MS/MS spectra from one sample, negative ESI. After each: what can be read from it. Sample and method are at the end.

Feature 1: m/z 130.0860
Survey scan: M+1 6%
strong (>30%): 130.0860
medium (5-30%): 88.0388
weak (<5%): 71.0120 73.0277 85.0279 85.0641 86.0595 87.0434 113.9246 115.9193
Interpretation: Likely formula C6H13NO2 ([M-H]-, ion C6H12NO2-). Eluted at 13.8 min. Collision energy 30.
Peaks:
71.0120 C3H3O2-
73.0277 C3H5O2-
85.0279 C4H5O2-
85.0641 C5H9O-
86.0595 C4H8NO-
87.0434 C4H7O2-
88.0388 C3H6NO2-
130.0860 C6H12NO2- (precursor)

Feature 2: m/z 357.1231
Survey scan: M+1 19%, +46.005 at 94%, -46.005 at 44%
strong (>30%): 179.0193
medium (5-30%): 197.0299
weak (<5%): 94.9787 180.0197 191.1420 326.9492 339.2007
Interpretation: Candidate ion formulas, none certain: C15H22N2O6P- (87% of fragment height); C14H21N4O5S- (87% of fragment height). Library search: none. Eluted at 13.7 min. Collision energy 30.

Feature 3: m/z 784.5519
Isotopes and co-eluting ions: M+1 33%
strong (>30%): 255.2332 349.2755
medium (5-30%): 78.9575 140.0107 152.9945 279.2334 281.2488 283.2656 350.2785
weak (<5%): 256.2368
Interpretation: Tentatively the lipid PE 38:3;O (C43H80NO9P, [M-H]-). Eluted at 13.9 min. Collision energy 30.
Peaks:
78.9575 O3P-
140.0107 C2H7NO4P-
152.9945 C3H6O5P-
255.2332 C16H31O2-
279.2334 C18H31O2-
281.2488 C18H33O2-

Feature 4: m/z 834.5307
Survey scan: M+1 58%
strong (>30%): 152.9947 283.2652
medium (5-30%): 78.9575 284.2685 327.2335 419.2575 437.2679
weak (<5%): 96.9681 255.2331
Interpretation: Composition C46H77NO10P-; not identified further. Eluted at 13.8 min. Collision energy 30.

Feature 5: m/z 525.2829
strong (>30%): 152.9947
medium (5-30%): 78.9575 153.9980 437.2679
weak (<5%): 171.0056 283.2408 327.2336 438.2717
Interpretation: Likely formula C27H44NO7P ([M-H]-, ion C27H43NO7P-). What was isolated is the M+1 isotope of that ion. The spectrum may be mixed. Eluted at 13.9 min. Collision energy 30.

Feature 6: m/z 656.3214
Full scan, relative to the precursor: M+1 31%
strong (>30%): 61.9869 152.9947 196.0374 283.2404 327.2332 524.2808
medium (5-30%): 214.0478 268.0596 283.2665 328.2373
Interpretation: Losses from the precursor: C5H8O4 to 524.2808. No confident formula. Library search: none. Eluted at 13.8 min. Collision energy 30.

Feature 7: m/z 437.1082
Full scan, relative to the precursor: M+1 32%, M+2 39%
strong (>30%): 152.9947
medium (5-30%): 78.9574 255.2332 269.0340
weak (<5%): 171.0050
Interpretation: Candidate ion formulas, none certain: C20H22ClN2O7- (77% of fragment height). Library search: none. Eluted at 13.9 min. Collision energy 30.

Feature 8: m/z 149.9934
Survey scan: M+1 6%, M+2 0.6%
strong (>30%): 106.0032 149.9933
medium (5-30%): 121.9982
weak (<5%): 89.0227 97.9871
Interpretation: Likely formula C5HN3O3 ([M-H]-, ion C5N3O3-). Eluted at 13.8 min. Collision energy 30.
Peaks:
106.0032 C4N3O-
121.9982 C4N3O2-
149.9933 C5N3O3- (precursor)
Possible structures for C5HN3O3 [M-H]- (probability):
[1,3]oxazolo[5,4-d]pyrimidine-2,5-dione, O=C1N=CC2=NC(=O)OC2=N1: 6%
[1,2]oxazolo[3,4-d]pyridazine-3,7-dione, O=C1N=NC=C2C(=O)ON=C12: 5%
not listed: 89%

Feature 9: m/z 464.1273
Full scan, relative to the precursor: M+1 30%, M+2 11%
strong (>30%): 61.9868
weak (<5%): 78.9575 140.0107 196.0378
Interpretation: Candidate ion formulas, none certain: C18H27NO11P- (92% of fragment height). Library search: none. Eluted at 13.8 min. Collision energy 30.

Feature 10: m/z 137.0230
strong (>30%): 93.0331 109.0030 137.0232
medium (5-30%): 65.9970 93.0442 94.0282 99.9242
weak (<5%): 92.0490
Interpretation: Likely formula C7H6O3 ([M-H]-, ion C7H5O3-). The spectrum may be mixed. Eluted at 13.9 min. Collision energy 30.

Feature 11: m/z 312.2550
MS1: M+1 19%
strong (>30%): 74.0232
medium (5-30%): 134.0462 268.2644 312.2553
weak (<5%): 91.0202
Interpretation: [M-H]- of C18H35NO3; probably N-palmitoylglycine, CCCCCCCCCCCCCCCC(=O)NCC(=O)O or a near isomer. Likely class: Carboxylic acids and derivatives. This scan alone may not settle the call. Eluted at 13.9 min. Collision energy 30.
Peaks:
74.0232 C2H4NO2-
268.2644 C17H34NO-
Possible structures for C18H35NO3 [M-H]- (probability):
N-palmitoylglycine, CCCCCCCCCCCCCCCC(=O)NCC(=O)O: 86%
not listed: 14%

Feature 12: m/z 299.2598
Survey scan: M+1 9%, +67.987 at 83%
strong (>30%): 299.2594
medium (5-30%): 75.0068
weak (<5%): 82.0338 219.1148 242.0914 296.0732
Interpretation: Best ion formula, uncertain: C18H35O3-. Eluted at 13.8 min. Collision energy 30.
Peaks:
75.0068 C2H3O3-
299.2594 C18H35O3- (precursor)
Possible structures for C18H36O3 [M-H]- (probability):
2-hydroxyoctadecanoate, CCCCCCCCCCCCCCCCC(O)C(=O)O: 11%
not listed: 89%

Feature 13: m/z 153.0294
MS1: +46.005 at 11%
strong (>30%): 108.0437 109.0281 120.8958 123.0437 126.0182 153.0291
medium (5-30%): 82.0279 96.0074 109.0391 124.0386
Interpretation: Best ion formula, uncertain: C6H5N2O3-. Another ion of the same compound would help confirm this. Eluted at 13.8 min. Collision energy 30.

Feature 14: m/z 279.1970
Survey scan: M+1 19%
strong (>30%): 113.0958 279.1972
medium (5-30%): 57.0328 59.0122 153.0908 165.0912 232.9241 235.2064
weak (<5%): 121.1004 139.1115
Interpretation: Tentatively the lipid FA 17:3;O (C17H28O3, [M-H]-). Eluted at 13.8 min. Collision energy 30.
Peaks:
57.0328 C3H5O-
59.0122 C2H3O2-
113.0958 C7H13O-
121.1004 C9H13-
153.0908 C9H13O2-
165.0912 C10H13O2-
235.2064 C16H27O-

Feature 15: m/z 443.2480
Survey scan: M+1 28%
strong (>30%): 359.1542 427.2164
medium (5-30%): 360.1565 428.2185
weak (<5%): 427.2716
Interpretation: Candidate ion formulas, none certain: C19H39O11- (74% of fragment height). Under C19H39O11-: main product ions: 427.2164 C18H35O11-, 359.1542 C13H27O11-. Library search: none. Eluted at 13.8 min. Collision energy 30.

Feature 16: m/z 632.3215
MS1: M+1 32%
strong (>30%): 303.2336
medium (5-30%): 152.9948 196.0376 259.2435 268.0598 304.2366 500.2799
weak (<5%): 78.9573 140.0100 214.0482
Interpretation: Best ion formula, uncertain: C30H51NO11P-. Another ion of the same compound would help confirm this. Eluted at 13.9 min. Collision energy 30.
Peaks:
152.9948 C3H6O5P-
259.2435 C19H31-
268.0598 C15H10NO4-

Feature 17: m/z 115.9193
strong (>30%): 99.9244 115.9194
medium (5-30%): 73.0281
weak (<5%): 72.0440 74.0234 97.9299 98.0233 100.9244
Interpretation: Likely inorganic or metal-containing ion. Eluted at 13.9 min. Collision energy 30.

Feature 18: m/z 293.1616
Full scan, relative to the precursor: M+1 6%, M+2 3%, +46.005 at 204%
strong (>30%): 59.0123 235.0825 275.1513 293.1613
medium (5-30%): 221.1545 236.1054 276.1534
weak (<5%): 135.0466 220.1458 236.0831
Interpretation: Losses from the precursor: H2O to 275.1513. Candidate ion formulas, none certain: C14H21N4O3- (79% of fragment height). Top candidate: [M-H]- of C14H22N4O3. Under C14H21N4O3-: fragment formulas: 275.1513 C14H19N4O2-, 235.0825 C10H11N4O3-, 59.0123 C2H3O2-. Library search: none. Eluted at 13.9 min. Collision energy 30.

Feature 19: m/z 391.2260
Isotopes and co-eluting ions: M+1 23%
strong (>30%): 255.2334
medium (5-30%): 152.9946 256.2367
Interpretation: Likely formula C19H37O6P ([M-H]-, ion C19H36O6P-). Likely class: Glycerophospholipids. Eluted at 13.9 min. Collision energy 30.
Peaks:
152.9946 C3H6O5P-
255.2334 C16H31O2-
Possible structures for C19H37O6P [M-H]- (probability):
CPA(16:0/0:0), CCCCCCCCCCCCCCCC(=O)OCC1COP(=O)(O)O1: 48%
not listed: 52%

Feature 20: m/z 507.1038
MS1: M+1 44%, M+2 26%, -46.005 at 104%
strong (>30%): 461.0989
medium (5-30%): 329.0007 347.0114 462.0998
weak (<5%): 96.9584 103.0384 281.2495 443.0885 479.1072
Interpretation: Losses from the precursor: CH2O2 to 461.0989. Candidate ion formulas, none certain: C24H24ClO10- (85% of fragment height); C22H23N2O10S- (90% of fragment height). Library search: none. Eluted at 13.8 min. Collision energy 30.

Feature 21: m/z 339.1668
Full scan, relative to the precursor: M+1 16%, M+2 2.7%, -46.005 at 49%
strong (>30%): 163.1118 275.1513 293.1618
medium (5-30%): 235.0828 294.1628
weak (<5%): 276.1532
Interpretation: Losses from the precursor: CH2O2 to 293.1618, CH2O2 + H2O to 275.1513. Candidate ion formulas, none certain: C15H23N4O5- (89% of fragment height); C20H23N2O3- (93% of fragment height). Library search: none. Eluted at 13.9 min. Collision energy 30.

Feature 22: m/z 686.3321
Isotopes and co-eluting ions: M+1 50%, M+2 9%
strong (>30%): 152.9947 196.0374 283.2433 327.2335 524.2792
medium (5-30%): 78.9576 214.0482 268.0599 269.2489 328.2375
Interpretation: Best ion formula, uncertain: C33H53NO12P-. Eluted at 13.7 min. Collision energy 30.
Peaks:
78.9576 O3P-
152.9947 C3H6O5P-
268.0599 C15H10NO4-
269.2489 C17H33O2-
283.2433 C21H31-
327.2335 C22H31O2-
Possible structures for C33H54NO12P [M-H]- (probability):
CCC=CCC=CCC=CCC=CCC=CCC=CCCC(=O)OCC(O)COP(=O)(O)OCCNCC1(O)OCC(O)C(O)C1O: 32%
CCC=CCC=CCC=CCC=CCC=CCC=CCCC(=O)OC(CO)COP(=O)(O)OCCNCC1(O)OCC(O)C(O)C1O: 27%
not listed: 41%

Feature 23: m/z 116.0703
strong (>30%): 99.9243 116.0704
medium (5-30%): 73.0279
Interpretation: Composition C5H10NO2-; not identified further. The spectrum may be mixed. Eluted at 13.9 min. Collision energy 30.

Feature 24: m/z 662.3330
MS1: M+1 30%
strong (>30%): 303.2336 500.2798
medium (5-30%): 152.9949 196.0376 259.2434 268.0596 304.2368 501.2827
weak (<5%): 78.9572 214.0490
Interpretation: Likely formula C31H54NO12P ([M-H]-, ion C31H53NO12P-). Eluted at 13.8 min. Collision energy 30.
Peaks:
152.9949 C3H6O5P-
259.2434 C19H31-
500.2798 C25H42NO9-
Possible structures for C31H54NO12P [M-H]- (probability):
CCCCCC=CCC=CCC=CCC=CCCCC(=O)OCC(O)COP(=O)(O)OCCNCC1(O)OCC(O)C(O)C1O (in silico): 7%
CCCCCC=CCC=CCC=CCC=CCCCC(=O)OC(CO)COP(=O)(O)OCCNCC1(O)OCC(O)C(O)C1O (in silico): 6%
not listed: 87%

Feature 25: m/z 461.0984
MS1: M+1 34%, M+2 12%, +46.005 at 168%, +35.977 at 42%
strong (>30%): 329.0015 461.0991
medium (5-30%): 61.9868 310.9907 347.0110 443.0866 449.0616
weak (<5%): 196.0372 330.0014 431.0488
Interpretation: Losses from the precursor: H2O to 443.0866. Candidate ion formulas, none certain: C14H26N2O11PS- (81% of fragment height). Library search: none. Eluted at 13.7 min. Collision energy 30.

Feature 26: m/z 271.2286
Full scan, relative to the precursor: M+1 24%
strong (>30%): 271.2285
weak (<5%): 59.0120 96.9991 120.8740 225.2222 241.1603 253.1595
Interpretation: Losses from the precursor: CH2O2 to 225.2222. Small ions: 59.0120 C2H3O2-. No confident formula. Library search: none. Eluted at 13.8 min. Collision energy 30.

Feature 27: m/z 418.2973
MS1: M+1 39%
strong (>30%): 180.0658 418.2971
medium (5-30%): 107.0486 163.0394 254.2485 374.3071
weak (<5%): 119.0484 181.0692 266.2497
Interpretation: [M-H]- of C25H41NO4; probably Tyr-C16:0, CCCCCCCCCCCCCCCC(=O)NC(Cc1ccc(O)cc1)C(=O)O or a near isomer. Likely class: Carboxylic acids and derivatives. Eluted at 13.7 min. Collision energy 30.
Peaks:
107.0486 C7H7O-
119.0484 C8H7O-
163.0394 C9H7O3-
180.0658 C9H10NO3-
254.2485 C16H32NO-
374.3071 C24H40NO2-
Possible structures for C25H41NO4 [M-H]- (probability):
Tyr-C16:0, CCCCCCCCCCCCCCCC(=O)NC(Cc1ccc(O)cc1)C(=O)O: 83%
not listed: 17%

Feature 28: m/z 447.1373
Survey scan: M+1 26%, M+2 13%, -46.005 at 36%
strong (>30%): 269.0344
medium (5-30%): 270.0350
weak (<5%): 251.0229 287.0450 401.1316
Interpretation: Candidate ion formulas, none certain: C16H23N4O11- (94% of fragment height); C25H23N2O4S- (94% of fragment height). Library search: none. Eluted at 13.8 min. Collision energy 30.

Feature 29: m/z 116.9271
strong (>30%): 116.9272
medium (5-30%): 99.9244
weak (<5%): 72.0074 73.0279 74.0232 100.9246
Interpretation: No confident formula. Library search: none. Eluted at 13.8 min. Collision energy 30.

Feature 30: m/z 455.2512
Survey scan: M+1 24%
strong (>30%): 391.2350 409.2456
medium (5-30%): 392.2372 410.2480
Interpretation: Losses from the precursor: CH2O2 to 409.2456, CH2O2 + H2O to 391.2350. Candidate ion formulas, none certain: C21H35N4O7- (100% of fragment height). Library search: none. Eluted at 13.8 min. Collision energy 30.

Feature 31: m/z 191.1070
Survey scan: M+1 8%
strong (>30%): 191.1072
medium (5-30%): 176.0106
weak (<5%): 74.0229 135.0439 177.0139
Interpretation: Best ion formula, uncertain: C12H15O2-. Eluted at 13.8 min. Collision energy 30.

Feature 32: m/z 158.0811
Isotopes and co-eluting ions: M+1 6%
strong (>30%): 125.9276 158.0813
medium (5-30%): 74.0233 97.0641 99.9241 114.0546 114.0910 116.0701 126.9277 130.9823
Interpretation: Best ion formula, uncertain: C7H12NO3-. Eluted at 13.9 min. Collision energy 30.

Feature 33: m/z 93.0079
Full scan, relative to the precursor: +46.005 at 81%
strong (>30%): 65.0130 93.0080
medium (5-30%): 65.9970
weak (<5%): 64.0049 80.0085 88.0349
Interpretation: Losses from the precursor: HCN to 65.9970, CO to 65.0130. No confident formula. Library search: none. Eluted at 13.8 min. Collision energy 30.

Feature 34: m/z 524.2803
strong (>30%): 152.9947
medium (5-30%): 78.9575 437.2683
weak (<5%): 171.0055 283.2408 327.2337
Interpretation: Likely formula C27H44NO7P ([M-H]-, ion C27H43NO7P-). Likely class: Glycerophospholipids. The spectrum may be mixed. Eluted at 13.9 min. Collision energy 30.
Peaks:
78.9575 O3P-
152.9947 C3H6O5P-

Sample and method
Organism: Mus musculus
Instrument: Thermo Q Exactive Orbitrap
Sample: treatment: sham surgery; method: negative mode; strain: C57BL/6; time: day 21 after surgery; material: kidney
Data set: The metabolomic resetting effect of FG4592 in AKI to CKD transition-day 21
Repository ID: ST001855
